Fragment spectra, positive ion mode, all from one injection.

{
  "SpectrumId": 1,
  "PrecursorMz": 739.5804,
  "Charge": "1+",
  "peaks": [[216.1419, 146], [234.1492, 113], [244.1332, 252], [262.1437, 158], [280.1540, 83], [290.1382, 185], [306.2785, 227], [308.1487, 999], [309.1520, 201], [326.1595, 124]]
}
Ranked ion formulas (unconfirmed): C42H79N2O8+, score 0.08. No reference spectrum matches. tR 401 s.

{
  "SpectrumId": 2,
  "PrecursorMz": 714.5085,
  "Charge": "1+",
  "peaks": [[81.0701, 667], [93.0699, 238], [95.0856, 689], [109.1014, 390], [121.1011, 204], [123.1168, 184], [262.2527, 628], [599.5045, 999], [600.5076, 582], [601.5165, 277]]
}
Composition C39H73NO8P+; not identified further. Likely class: Glycerophospholipids. This scan alone may not settle the call. (p = 0.93). tR 390 s.
Assigned peaks: m/z 262.2527 C18H32N+; m/z 123.1168 C9H15+; m/z 121.1011 C9H13+; m/z 109.1014 C8H13+; m/z 95.0856 C7H11+; m/z 93.0699 C7H9+; m/z 81.0701 C6H9+

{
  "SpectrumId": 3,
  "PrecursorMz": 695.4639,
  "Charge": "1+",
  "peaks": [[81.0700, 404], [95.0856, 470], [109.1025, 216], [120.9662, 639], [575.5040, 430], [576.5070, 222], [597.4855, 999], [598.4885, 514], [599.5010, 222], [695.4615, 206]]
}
Tentative composition C37H69NaO8P+. (p = 0.59). tR 391 s.
Assigned peaks: m/z 695.4615 C37H69NaO8P+ precursor; m/z 599.5010 C37H68NaO4+ loss of HO4P; m/z 597.4855 C37H66NaO4+ loss of H3PO4; m/z 575.5040 C35H68NaO4+ loss of C2HO4P; m/z 95.0856 C7H11+; m/z 81.0700 C6H9+

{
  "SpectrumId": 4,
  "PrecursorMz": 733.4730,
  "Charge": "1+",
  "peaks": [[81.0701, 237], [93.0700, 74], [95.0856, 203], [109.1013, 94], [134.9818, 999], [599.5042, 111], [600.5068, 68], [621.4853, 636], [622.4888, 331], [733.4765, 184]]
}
[M+Na]+ of C40H71O8P; a weak lead is CCCCCC=CCC=CCCCCCCCC(=O)OCC(COP(=O)(O)OC)OC(=O)CCCCCCCC=CCC=CCCCCC or something close to it. This scan alone may not settle the call. (p = 0.55). tR 387 s.
Ranked candidates for C40H71O8P [M+Na]+: 0.55 CCCCCC=CCC=CCCCCCCCC(=O)OCC(COP(=O)(O)OC)OC(=O)CCCCCCCC=CCC=CCCCCC; 0.03 CCC=CCC=CCC=CCCCCCCCCCC(=O)OC(COC(=O)CCCCCCCC=CCCCCCC)COP(=O)(O)OC; 0.42 something else
Assigned peaks: m/z 733.4765 C40H71NaO8P+ precursor; m/z 134.9818 CH5NaO4P+; m/z 109.1013 C8H13+; m/z 95.0856 C7H11+; m/z 93.0700 C7H9+; m/z 81.0701 C6H9+

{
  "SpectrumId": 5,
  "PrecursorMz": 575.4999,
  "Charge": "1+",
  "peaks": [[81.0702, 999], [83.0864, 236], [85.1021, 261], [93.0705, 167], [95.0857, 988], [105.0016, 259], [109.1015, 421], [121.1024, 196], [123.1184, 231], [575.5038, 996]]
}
Tentative composition C37H67O4+. The call may need more than this one scan. (p = 0.53). tR 404 s.
Assigned peaks: m/z 575.5038 C37H67O4+ precursor; m/z 109.1015 C8H13+; m/z 95.0857 C7H11+; m/z 93.0705 C7H9+; m/z 85.1021 C6H13+; m/z 83.0864 C6H11+; m/z 81.0702 C6H9+

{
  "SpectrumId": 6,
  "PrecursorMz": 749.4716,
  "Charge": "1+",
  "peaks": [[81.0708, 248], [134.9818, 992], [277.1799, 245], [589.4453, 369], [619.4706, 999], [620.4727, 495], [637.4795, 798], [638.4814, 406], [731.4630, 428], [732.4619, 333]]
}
Mass differences fit H2O to 731.4630. Fragments with one fitting formula: 81.0708 C6H9+. No formula scored well. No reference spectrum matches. tR 392 s.

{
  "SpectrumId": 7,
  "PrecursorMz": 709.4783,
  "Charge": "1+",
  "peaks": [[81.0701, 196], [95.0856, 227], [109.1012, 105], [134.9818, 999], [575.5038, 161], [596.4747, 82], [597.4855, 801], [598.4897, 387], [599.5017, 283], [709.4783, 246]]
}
[M+Na]+ of C38H71O8P; a weak lead is CCCCCC=CCC=CCCCCCCCCCC(=O)OC(COC(=O)CCCCCCCCCCCCC)COP(=O)(O)OC or something close to it. (p = 0.52). tR 397 s.
Ranked candidates for C38H71O8P [M+Na]+: 0.21 CCCCCC=CCC=CCCCCCCCC(=O)OC(COC(=O)CCCCCCCCCCCCCCC)COP(=O)(O)OC; 0.04 CCCC=CCC=CCCCCCCCC(=O)OC(COC(=O)CCCCCCCCCCCCCCCCC)COP(=O)(O)OC; 0.03 CCCCCC=CCC=CCCCCCCCCCC(=O)OC(COC(=O)CCCCCCCCCCCCC)COP(=O)(O)OC; 0.03 CCCCCCC=CCC=CCCCCCCCC(=O)OC(COC(=O)CCCCCCCCCCCCCC)COP(=O)(O)OC; 0.69 something else
Assigned peaks: m/z 709.4783 C38H71NaO8P+ precursor; m/z 599.5017 C37H68NaO4+ loss of CH3O4P; m/z 134.9818 CH5NaO4P+; m/z 109.1012 C8H13+; m/z 95.0856 C7H11+; m/z 81.0701 C6H9+

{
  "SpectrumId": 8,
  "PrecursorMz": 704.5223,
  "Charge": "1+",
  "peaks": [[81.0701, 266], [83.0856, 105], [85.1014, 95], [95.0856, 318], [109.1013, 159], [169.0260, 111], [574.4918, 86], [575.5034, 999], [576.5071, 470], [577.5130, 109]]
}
Ion C38H75NO8P+, likely [M+NH4]+ of C38H71O8P; structure open. Likely class: Glycerophospholipids. (p = 0.97). tR 397 s.
Ranked candidates for C38H71O8P [M+NH4]+: 0.30 CCCCCC=CCC=CCCCCCCCC(=O)OC(COC(=O)CCCCCCCCCCCCCCC)COP(=O)(O)OC; 0.04 CCCCCC=CCC=CCCCCCCCC(=O)OCC(COP(=O)(O)OC)OC(=O)CCCCCCCCCCCCCCC (in silico); 0.66 something else
Assigned peaks: m/z 575.5034 C37H67O4+ loss of CH8NO4P; m/z 169.0260 C4H10O5P+; m/z 109.1013 C8H13+; m/z 95.0856 C7H11+; m/z 85.1014 C6H13+; m/z 83.0856 C6H11+; m/z 81.0701 C6H9+

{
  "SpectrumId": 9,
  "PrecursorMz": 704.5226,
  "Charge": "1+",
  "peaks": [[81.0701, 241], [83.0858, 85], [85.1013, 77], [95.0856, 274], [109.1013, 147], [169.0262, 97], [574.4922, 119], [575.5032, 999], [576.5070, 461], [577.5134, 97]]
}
[M+NH4]+ of C38H71O8P; a weak lead is CCCCCC=CCC=CCCCCCCCC(=O)OC(COC(=O)CCCCCCCCCCCCCCC)COP(=O)(O)OC or something close to it. Likely class: Glycerophospholipids. (p = 0.54). tR 391 s.
Ranked candidates for C38H71O8P [M+NH4]+: 0.54 CCCCCC=CCC=CCCCCCCCC(=O)OC(COC(=O)CCCCCCCCCCCCCCC)COP(=O)(O)OC; 0.04 CCCCCC=CCC=CCCCCCCCC(=O)OCC(COP(=O)(O)OC)OC(=O)CCCCCCCCCCCCCCC (in silico); 0.03 CCCCCC=CCCCCCCCC(=O)OCC(COP(=O)(O)OC)OC(=O)CCCCCCCC=CCCCCCCCCC; 0.39 something else
Assigned peaks: m/z 575.5032 C37H67O4+ loss of CH8NO4P; m/z 169.0262 C4H10O5P+; m/z 109.1013 C8H13+; m/z 95.0856 C7H11+; m/z 85.1013 C6H13+; m/z 83.0858 C6H11+; m/z 81.0701 C6H9+

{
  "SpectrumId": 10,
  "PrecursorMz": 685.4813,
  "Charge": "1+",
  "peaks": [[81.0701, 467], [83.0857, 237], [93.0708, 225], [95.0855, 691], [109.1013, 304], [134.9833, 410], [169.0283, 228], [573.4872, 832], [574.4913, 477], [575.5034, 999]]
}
[M+H]+ of C38H69O8P; a weak lead is CCC=CCC=CCC=CCCCCCCCC(=O)OC(COC(=O)CCCCCCCCCCCCCCC)COP(=O)(O)OC or something close to it. (p = 0.51). tR 392 s.
Ranked candidates for C38H69O8P [M+H]+: 0.51 CCC=CCC=CCC=CCCCCCCCC(=O)OC(COC(=O)CCCCCCCCCCCCCCC)COP(=O)(O)OC; 0.03 CCC=CCC=CCC=CCCCCCCCC(=O)OCC(COP(=O)(O)OC)OC(=O)CCCCCCCCCCCCCCC (in silico); 0.46 something else
Assigned peaks: m/z 575.5034 C37H67O4+ loss of CH3O4P; m/z 573.4872 C37H65O4+ loss of CH5O4P; m/z 134.9833 C3H4O4P+; m/z 109.1013 C8H13+; m/z 95.0855 C7H11+; m/z 93.0708 C7H9+; m/z 83.0857 C6H11+; m/z 81.0701 C6H9+

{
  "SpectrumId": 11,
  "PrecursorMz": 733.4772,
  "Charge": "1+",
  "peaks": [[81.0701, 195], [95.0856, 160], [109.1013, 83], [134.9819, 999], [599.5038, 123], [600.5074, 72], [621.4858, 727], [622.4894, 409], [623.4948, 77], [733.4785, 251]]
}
[M+Na]+ of C40H71O8P; a weak lead is CCCCCC=CCC=CCCCCCCCC(=O)OCC(COP(=O)(O)OC)OC(=O)CCCCCCCC=CCC=CCCCCC or something close to it. This scan alone may not settle the call. (p = 0.58). tR 405 s.
Ranked candidates for C40H71O8P [M+Na]+: 0.58 CCCCCC=CCC=CCCCCCCCC(=O)OCC(COP(=O)(O)OC)OC(=O)CCCCCCCC=CCC=CCCCCC; 0.03 CCC=CCC=CCC=CCCCCCCCCCC(=O)OC(COC(=O)CCCCCCCC=CCCCCCC)COP(=O)(O)OC; 0.39 something else
Assigned peaks: m/z 733.4785 C40H71NaO8P+ precursor; m/z 134.9819 CH5NaO4P+; m/z 109.1013 C8H13+; m/z 95.0856 C7H11+; m/z 81.0701 C6H9+

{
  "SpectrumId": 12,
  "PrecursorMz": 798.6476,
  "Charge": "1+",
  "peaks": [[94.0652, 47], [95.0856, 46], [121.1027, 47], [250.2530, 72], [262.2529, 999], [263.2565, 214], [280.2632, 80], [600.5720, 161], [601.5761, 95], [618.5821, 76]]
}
A weak lead: HexCer 40:2;O3, C46H87NO9, [M+H]+. (p = 0.51). tR 395 s.
Assigned peaks: m/z 618.5821 C40H76NO3+ loss of C6H12O6; m/z 601.5761 C37H77O5+ loss of C9H11NO4; m/z 600.5720 C40H74NO2+ loss of C6H14O7; m/z 280.2632 C18H34NO+; m/z 262.2529 C18H32N+; m/z 250.2530 C17H32N+; m/z 95.0856 C7H11+; m/z 94.0652 C6H8N+

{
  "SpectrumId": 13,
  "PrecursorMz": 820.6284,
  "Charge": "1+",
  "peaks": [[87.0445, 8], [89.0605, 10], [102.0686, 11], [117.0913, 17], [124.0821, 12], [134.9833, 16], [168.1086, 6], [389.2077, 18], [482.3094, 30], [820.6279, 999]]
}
Likely the lipid HexCer 40:2;O3 (C46H87NO9, [M+Na]+). Another ion of the same compound would help confirm this. (p = 0.90). tR 395 s.
Assigned peaks: m/z 820.6279 C46H87NNaO9+ precursor; m/z 117.0913 C6H13O2+; m/z 87.0445 C4H7O2+

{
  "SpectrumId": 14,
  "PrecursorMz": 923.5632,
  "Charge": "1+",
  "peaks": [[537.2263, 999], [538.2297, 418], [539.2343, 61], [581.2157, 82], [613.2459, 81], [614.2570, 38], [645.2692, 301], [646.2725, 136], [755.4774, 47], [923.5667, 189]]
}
Tentative composition C56H76N4NaO6+. Another ion of the same compound would help confirm this. (p = 0.72). tR 396 s.
Assigned peaks: m/z 923.5667 C56H76N4NaO6+ precursor; m/z 613.2459 C35H34N4NaO5+; m/z 581.2157 C34H30N4NaO4+

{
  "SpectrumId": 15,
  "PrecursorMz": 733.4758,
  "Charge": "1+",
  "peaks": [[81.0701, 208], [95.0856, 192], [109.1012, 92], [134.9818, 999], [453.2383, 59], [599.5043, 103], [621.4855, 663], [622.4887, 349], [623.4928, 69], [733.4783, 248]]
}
[M+Na]+ of C40H71O8P; a weak lead is CCCCCC=CCC=CCCCCCCCC(=O)OCC(COP(=O)(O)OC)OC(=O)CCCCCCCC=CCC=CCCCCC or something close to it. (p = 0.61). tR 393 s.
Ranked candidates for C40H71O8P [M+Na]+: 0.61 CCCCCC=CCC=CCCCCCCCC(=O)OCC(COP(=O)(O)OC)OC(=O)CCCCCCCC=CCC=CCCCCC; 0.04 CCC=CCC=CCC=CCCCCCCCCCC(=O)OC(COC(=O)CCCCCCCC=CCCCCCC)COP(=O)(O)OC; 0.35 something else
Assigned peaks: m/z 733.4783 C40H71NaO8P+ precursor; m/z 134.9818 CH5NaO4P+; m/z 109.1012 C8H13+; m/z 95.0856 C7H11+; m/z 81.0701 C6H9+

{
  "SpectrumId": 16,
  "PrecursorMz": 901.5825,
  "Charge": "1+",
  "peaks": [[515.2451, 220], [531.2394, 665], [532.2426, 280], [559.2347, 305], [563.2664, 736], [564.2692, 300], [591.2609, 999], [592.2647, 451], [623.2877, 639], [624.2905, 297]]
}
Ion C56H77N4O6+, likely [M+H]+ of C56H76N4O6; structure open. (p = 0.74). tR 397 s.
Ranked candidates for C56H76N4O6 [M+H]+: 0.19 C=CC1=C(C)C2=NC1=CC1=NC(=CC3=C(C)C4=C(O)C(OC)(C(=O)OC)C(=C5NC(=C2)C(C)C5CCC(=O)OCC=C(C)CCCC(C)CCCC(C)CCCC(C)C)C4=N3)C(CC)=C1C; 0.81 something else
Assigned peaks: m/z 623.2877 C36H39N4O6+; m/z 591.2609 C35H35N4O5+; m/z 563.2664 C34H35N4O4+; m/z 559.2347 C34H31N4O4+; m/z 531.2394 C33H31N4O3+

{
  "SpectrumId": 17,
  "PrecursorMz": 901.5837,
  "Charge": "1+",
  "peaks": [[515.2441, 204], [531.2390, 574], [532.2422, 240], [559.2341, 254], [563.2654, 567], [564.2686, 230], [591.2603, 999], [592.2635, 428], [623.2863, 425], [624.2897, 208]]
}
Ion C56H77N4O6+, likely [M+H]+ of C56H76N4O6; structure open. (p = 0.74). tR 390 s.
Ranked candidates for C56H76N4O6 [M+H]+: 0.19 C=CC1=C(C)C2=NC1=CC1=NC(=CC3=C(C)C4=C(O)C(OC)(C(=O)OC)C(=C5NC(=C2)C(C)C5CCC(=O)OCC=C(C)CCCC(C)CCCC(C)CCCC(C)C)C4=N3)C(CC)=C1C; 0.81 something else
Assigned peaks: m/z 623.2863 C36H39N4O6+; m/z 591.2603 C35H35N4O5+; m/z 563.2654 C34H35N4O4+; m/z 559.2341 C34H31N4O4+; m/z 531.2390 C33H31N4O3+

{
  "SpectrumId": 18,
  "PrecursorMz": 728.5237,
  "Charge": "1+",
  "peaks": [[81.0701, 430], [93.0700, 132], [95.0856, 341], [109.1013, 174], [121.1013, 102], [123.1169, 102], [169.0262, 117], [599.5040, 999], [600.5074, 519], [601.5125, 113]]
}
[M+NH4]+ of C40H71O8P; probably CCCCCC=CCC=CCCCCCCCC(=O)OCC(COP(=O)(O)OC)OC(=O)CCCCCCCC=CCC=CCCCCC or a near isomer. (p = 0.72). tR 406 s.
Ranked candidates for C40H71O8P [M+NH4]+: 0.72 CCCCCC=CCC=CCCCCCCCC(=O)OCC(COP(=O)(O)OC)OC(=O)CCCCCCCC=CCC=CCCCCC; 0.03 CCC=CCC=CCC=CCCCCCCCCCC(=O)OC(COC(=O)CCCCCCCC=CCCCCCC)COP(=O)(O)OC; 0.25 something else
Assigned peaks: m/z 599.5040 C39H67O4+ loss of CH8NO4P; m/z 169.0262 C4H10O5P+; m/z 123.1169 C9H15+; m/z 121.1013 C9H13+; m/z 109.1013 C8H13+; m/z 95.0856 C7H11+; m/z 93.0700 C7H9+; m/z 81.0701 C6H9+

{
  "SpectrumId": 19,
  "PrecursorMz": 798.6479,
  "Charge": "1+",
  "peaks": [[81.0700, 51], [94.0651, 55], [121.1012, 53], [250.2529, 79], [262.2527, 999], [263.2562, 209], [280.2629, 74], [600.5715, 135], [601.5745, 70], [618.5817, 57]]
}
A weak lead: HexCer 40:2;O3, C46H87NO9, [M+H]+. (p = 0.51). tR 389 s.
Assigned peaks: m/z 618.5817 C40H76NO3+ loss of C6H12O6; m/z 600.5715 C40H74NO2+ loss of C6H14O7; m/z 280.2629 C18H34NO+; m/z 262.2527 C18H32N+; m/z 250.2529 C17H32N+; m/z 121.1012 C9H13+; m/z 94.0651 C6H8N+; m/z 81.0700 C6H9+

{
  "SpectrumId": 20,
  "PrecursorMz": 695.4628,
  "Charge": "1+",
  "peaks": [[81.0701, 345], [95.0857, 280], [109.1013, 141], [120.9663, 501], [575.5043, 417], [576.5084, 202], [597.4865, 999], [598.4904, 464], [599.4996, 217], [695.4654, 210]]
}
Ion C37H69NaO8P+, likely [M+Na]+ of C37H69O8P; structure open. Likely class: Glycerophospholipids. (p = 0.88). tR 398 s.
Assigned peaks: m/z 695.4654 C37H69NaO8P+ precursor; m/z 599.4996 C37H68NaO4+ loss of HO4P; m/z 597.4865 C37H66NaO4+ loss of H3PO4; m/z 575.5043 C35H68NaO4+ loss of C2HO4P; m/z 109.1013 C8H13+; m/z 95.0857 C7H11+; m/z 81.0701 C6H9+

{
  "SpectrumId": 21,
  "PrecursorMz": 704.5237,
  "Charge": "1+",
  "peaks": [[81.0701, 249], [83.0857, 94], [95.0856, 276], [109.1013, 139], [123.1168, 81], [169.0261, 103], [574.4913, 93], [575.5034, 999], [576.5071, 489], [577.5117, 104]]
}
Ion C38H75NO8P+, likely [M+NH4]+ of C38H71O8P; structure open. (p = 0.97). tR 403 s.
Ranked candidates for C38H71O8P [M+NH4]+: 0.30 CCCCCC=CCC=CCCCCCCCC(=O)OC(COC(=O)CCCCCCCCCCCCCCC)COP(=O)(O)OC; 0.04 CCCCCC=CCC=CCCCCCCCC(=O)OCC(COP(=O)(O)OC)OC(=O)CCCCCCCCCCCCCCC (in silico); 0.66 something else
Assigned peaks: m/z 575.5034 C37H67O4+ loss of CH8NO4P; m/z 169.0261 C4H10O5P+; m/z 123.1168 C9H15+; m/z 109.1013 C8H13+; m/z 95.0856 C7H11+; m/z 83.0857 C6H11+; m/z 81.0701 C6H9+

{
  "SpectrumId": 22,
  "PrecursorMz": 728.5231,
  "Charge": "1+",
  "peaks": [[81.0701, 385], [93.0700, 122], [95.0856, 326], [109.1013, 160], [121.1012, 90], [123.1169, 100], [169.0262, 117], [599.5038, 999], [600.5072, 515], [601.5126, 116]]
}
[M+NH4]+ of C40H71O8P; probably CCCCCC=CCC=CCCCCCCCC(=O)OCC(COP(=O)(O)OC)OC(=O)CCCCCCCC=CCC=CCCCCC or a near isomer. (p = 0.72). tR 400 s.
Ranked candidates for C40H71O8P [M+NH4]+: 0.72 CCCCCC=CCC=CCCCCCCCC(=O)OCC(COP(=O)(O)OC)OC(=O)CCCCCCCC=CCC=CCCCCC; 0.03 CCC=CCC=CCC=CCCCCCCCCCC(=O)OC(COC(=O)CCCCCCCC=CCCCCCC)COP(=O)(O)OC; 0.25 something else
Assigned peaks: m/z 599.5038 C39H67O4+ loss of CH8NO4P; m/z 169.0262 C4H10O5P+; m/z 123.1169 C9H15+; m/z 121.1012 C9H13+; m/z 109.1013 C8H13+; m/z 95.0856 C7H11+; m/z 93.0700 C7H9+; m/z 81.0701 C6H9+

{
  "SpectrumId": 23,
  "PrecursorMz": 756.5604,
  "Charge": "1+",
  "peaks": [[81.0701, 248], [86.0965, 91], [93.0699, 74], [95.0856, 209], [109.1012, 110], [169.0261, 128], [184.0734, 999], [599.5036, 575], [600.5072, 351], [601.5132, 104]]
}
Fragments with one fitting formula: 109.1012 C8H13+, 95.0856 C7H11+, 93.0699 C7H9+, 86.0965 C5H12N+, 81.0701 C6H9+. Ranked ion formulas (unconfirmed): C40H79NNaO10+, score 0.15. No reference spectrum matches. tR 389 s.

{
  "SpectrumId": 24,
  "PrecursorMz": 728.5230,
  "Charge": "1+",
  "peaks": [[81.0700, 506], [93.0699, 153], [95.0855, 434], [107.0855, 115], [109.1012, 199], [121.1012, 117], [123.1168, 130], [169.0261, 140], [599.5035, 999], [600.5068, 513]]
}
[M+NH4]+ of C40H71O8P; probably CCCCCC=CCC=CCCCCCCCC(=O)OCC(COP(=O)(O)OC)OC(=O)CCCCCCCC=CCC=CCCCCC or a near isomer. (p = 0.72). tR 388 s.
Ranked candidates for C40H71O8P [M+NH4]+: 0.72 CCCCCC=CCC=CCCCCCCCC(=O)OCC(COP(=O)(O)OC)OC(=O)CCCCCCCC=CCC=CCCCCC; 0.03 CCC=CCC=CCC=CCCCCCCCCCC(=O)OC(COC(=O)CCCCCCCC=CCCCCCC)COP(=O)(O)OC; 0.25 something else
Assigned peaks: m/z 599.5035 C39H67O4+ loss of CH8NO4P; m/z 169.0261 C4H10O5P+; m/z 123.1168 C9H15+; m/z 121.1012 C9H13+; m/z 109.1012 C8H13+; m/z 107.0855 C8H11+; m/z 95.0855 C7H11+; m/z 93.0699 C7H9+; m/z 81.0700 C6H9+

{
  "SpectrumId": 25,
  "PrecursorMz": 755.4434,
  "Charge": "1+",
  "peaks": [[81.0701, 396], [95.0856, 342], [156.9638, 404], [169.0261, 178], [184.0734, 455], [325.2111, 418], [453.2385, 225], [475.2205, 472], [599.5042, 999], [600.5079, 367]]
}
Fragments with one fitting formula: 95.0856 C7H11+, 81.0701 C6H9+. No formula scored well. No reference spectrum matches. tR 402 s.

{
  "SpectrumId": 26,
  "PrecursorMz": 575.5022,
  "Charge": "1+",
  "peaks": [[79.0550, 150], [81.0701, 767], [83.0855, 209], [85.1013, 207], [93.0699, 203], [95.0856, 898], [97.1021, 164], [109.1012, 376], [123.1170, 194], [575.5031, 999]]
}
Ranked ion formulas (unconfirmed): C37H67O4+, score 0.72. Top candidate: [M+H]+ of C37H66O4. Under C37H67O4+: assigned ions: 123.1170 C9H15+, 109.1012 C8H13+, 97.1021 C7H13+, 95.0856 C7H11+, 93.0699 C7H9+, 85.1013 C6H13+, 83.0855 C6H11+, 81.0701 C6H9+, 79.0550 C6H7+. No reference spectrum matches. tR 392 s.

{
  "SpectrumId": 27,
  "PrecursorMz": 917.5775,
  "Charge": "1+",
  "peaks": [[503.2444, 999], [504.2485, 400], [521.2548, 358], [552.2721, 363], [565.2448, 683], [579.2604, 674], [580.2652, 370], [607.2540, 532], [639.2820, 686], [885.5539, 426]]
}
Mass differences fit CH4O to 885.5539. No formula scored well. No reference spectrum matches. tR 402 s.

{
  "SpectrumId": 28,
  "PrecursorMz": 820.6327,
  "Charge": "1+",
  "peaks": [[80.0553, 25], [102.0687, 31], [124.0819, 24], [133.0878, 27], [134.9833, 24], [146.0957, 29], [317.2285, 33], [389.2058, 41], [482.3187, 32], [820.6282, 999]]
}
Likely the lipid HexCer 40:2;O3 (C46H87NO9, [M+Na]+). Another ion of the same compound would help confirm this. (p = 0.86). tR 401 s.
Assigned peaks: m/z 820.6282 C46H87NNaO9+ precursor; m/z 389.2058 C18H31NO8+•; m/z 317.2285 C24H29+; m/z 146.0957 C10H12N+

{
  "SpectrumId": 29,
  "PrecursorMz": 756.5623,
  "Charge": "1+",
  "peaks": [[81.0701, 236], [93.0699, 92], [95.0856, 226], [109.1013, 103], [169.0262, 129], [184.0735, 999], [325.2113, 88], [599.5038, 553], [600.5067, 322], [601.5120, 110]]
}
Fragments with one fitting formula: 109.1013 C8H13+, 95.0856 C7H11+, 93.0699 C7H9+, 81.0701 C6H9+. No formula scored well. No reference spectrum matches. tR 395 s.

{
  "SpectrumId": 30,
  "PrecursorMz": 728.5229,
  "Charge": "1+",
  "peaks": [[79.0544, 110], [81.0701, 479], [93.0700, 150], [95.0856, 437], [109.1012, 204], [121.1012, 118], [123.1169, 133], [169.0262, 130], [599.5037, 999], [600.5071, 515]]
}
[M+NH4]+ of C40H71O8P; probably CCCCCC=CCC=CCCCCCCCC(=O)OCC(COP(=O)(O)OC)OC(=O)CCCCCCCC=CCC=CCCCCC or a near isomer. (p = 0.72). tR 394 s.
Ranked candidates for C40H71O8P [M+NH4]+: 0.72 CCCCCC=CCC=CCCCCCCCC(=O)OCC(COP(=O)(O)OC)OC(=O)CCCCCCCC=CCC=CCCCCC; 0.03 CCC=CCC=CCC=CCCCCCCCCCC(=O)OC(COC(=O)CCCCCCCC=CCCCCCC)COP(=O)(O)OC; 0.25 something else
Assigned peaks: m/z 599.5037 C39H67O4+ loss of CH8NO4P; m/z 169.0262 C4H10O5P+; m/z 123.1169 C9H15+; m/z 121.1012 C9H13+; m/z 109.1012 C8H13+; m/z 95.0856 C7H11+; m/z 93.0700 C7H9+; m/z 81.0701 C6H9+; m/z 79.0544 C6H7+

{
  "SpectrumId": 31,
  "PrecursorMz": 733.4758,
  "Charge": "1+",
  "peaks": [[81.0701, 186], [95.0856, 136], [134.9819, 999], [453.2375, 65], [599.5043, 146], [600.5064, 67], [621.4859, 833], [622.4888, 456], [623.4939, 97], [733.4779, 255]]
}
[M+Na]+ of C40H71O8P; a weak lead is CCCCCC=CCC=CCCCCCCCC(=O)OCC(COP(=O)(O)OC)OC(=O)CCCCCCCC=CCC=CCCCCC or something close to it. This scan alone may not settle the call. (p = 0.52). tR 399 s.
Ranked candidates for C40H71O8P [M+Na]+: 0.52 CCCCCC=CCC=CCCCCCCCC(=O)OCC(COP(=O)(O)OC)OC(=O)CCCCCCCC=CCC=CCCCCC; 0.03 CCC=CCC=CCC=CCCCCCCCCCC(=O)OC(COC(=O)CCCCCCCC=CCCCCCC)COP(=O)(O)OC; 0.45 something else
Assigned peaks: m/z 733.4779 C40H71NaO8P+ precursor; m/z 134.9819 CH5NaO4P+; m/z 95.0856 C7H11+; m/z 81.0701 C6H9+

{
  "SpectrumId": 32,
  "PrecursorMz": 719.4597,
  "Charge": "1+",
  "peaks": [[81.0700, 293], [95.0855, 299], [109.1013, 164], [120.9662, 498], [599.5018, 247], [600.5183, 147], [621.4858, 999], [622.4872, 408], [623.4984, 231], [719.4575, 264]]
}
A weak lead: PA 36:4, C39H69O8P, [M+Na]+. Another ion of the same compound would help confirm this. (p = 0.61). tR 402 s.
Assigned peaks: m/z 719.4575 C39H69NaO8P+ precursor; m/z 623.4984 C39H68NaO4+ loss of HO4P; m/z 621.4858 C39H66NaO4+ loss of H3PO4; m/z 599.5018 C37H68NaO4+ loss of C2HO4P; m/z 109.1013 C8H13+; m/z 95.0855 C7H11+; m/z 81.0700 C6H9+

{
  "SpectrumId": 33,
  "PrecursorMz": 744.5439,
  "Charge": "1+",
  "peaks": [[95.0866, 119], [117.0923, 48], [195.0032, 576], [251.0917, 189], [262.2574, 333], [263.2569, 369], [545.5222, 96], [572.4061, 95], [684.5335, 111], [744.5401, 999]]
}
No formula scored well. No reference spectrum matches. tR 405 s.

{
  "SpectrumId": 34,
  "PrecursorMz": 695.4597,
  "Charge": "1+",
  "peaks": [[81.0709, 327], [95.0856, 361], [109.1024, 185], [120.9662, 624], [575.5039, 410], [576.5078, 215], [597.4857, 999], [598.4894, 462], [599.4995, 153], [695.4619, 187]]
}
Ion C37H69NaO8P+, likely [M+Na]+ of C37H69O8P; structure open. (p = 0.88). tR 404 s.
Assigned peaks: m/z 695.4619 C37H69NaO8P+ precursor; m/z 599.4995 C37H68NaO4+ loss of HO4P; m/z 597.4857 C37H66NaO4+ loss of H3PO4; m/z 575.5039 C35H68NaO4+ loss of C2HO4P; m/z 95.0856 C7H11+; m/z 81.0709 C6H9+

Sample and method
Organism: Zea mays
Instrument: Q-Exactive
Preparation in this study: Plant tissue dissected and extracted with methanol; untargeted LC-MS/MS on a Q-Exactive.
Material: corn plant tissue
Extract: methanol
Treatment: untreated control
Dataset: Corn-Bacillus Interaction V
